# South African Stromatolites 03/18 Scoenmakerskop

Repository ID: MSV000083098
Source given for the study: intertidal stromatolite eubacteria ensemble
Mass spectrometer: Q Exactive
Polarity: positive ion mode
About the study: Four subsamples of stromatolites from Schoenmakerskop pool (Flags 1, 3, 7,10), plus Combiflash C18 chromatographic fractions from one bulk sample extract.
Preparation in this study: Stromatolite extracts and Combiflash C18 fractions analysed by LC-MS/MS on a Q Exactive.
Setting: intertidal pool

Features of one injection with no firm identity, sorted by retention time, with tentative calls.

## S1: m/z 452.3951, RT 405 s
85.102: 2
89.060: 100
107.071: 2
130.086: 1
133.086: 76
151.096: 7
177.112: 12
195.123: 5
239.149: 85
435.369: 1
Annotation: [M+NH4]+ of C24H50O6; probably CCCCCCCCCCCCCCOCCOCCOCCOCCOCCO or a near isomer. Class: Organooxygen compounds. Estimated probability 0.75.
Structure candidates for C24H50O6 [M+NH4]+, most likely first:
  CCCCCCCCCCCCCCOCCOCCOCCOCCOCCO, p=0.75
  not listed, p=0.25

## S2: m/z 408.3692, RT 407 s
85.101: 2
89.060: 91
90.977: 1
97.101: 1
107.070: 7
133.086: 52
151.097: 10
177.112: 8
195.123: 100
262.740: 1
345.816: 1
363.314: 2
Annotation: [M+NH4]+ of C22H46O5; a weak lead is 2-[2-[2-(2-tetradecoxyethoxy)ethoxy]ethoxy]ethanol, CCCCCCCCCCCCCCOCCOCCOCCOCCO or something close to it. Estimated probability 0.64.
Structure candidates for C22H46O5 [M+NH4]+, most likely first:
  2-[2-[2-(2-tetradecoxyethoxy)ethoxy]ethoxy]ethanol, CCCCCCCCCCCCCCOCCOCCOCCOCCO, p=0.64
  not listed, p=0.36

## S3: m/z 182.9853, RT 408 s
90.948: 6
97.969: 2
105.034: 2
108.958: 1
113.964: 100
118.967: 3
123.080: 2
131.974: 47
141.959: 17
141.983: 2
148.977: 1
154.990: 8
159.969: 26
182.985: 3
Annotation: Reads as inorganic or metal-containing ion. Estimated probability 0.80.

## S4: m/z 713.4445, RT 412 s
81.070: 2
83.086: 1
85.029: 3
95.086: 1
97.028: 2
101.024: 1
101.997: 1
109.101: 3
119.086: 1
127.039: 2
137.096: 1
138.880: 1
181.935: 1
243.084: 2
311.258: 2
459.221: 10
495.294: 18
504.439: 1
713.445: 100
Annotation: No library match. Ranked ion formulas (unconfirmed): C36H66NaO12+ (89% of fragment height). Small ions: 127.039 C6H7O3+, 109.101 C8H13+, 97.028 C5H5O2+, 85.029 C4H5O2+, 81.070 C6H9+.

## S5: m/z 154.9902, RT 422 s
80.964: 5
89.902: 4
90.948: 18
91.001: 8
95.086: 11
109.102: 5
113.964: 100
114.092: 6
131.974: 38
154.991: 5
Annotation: Probably not a sample metabolite as such: iron adduct ion, FeC4H7N2O+. Estimated probability 0.92.

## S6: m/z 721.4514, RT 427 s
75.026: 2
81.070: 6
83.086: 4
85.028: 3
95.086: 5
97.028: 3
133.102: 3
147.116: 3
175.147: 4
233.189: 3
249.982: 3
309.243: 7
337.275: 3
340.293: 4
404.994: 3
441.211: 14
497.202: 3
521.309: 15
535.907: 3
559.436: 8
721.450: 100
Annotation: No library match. No confident formula. Small ions: 97.028 C5H5O2+, 95.086 C7H11+, 85.028 C4H5O2+, 83.086 C6H11+, 81.070 C6H9+.

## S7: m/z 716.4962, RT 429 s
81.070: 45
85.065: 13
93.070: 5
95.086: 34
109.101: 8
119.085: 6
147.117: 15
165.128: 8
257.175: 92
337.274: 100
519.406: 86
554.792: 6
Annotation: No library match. Ranked ion formulas (unconfirmed): C38H70NO11+ (96% of fragment height). Small ions: 165.128 C11H17O+, 147.117 C11H15+, 95.086 C7H11+, 85.065 C5H9O+, 81.070 C6H9+.

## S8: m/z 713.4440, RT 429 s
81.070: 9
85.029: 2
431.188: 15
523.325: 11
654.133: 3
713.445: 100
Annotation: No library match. Ranked ion formulas (unconfirmed): C36H66NaO12+ (88% of fragment height). Small ions: 85.029 C4H5O2+, 81.070 C6H9+.
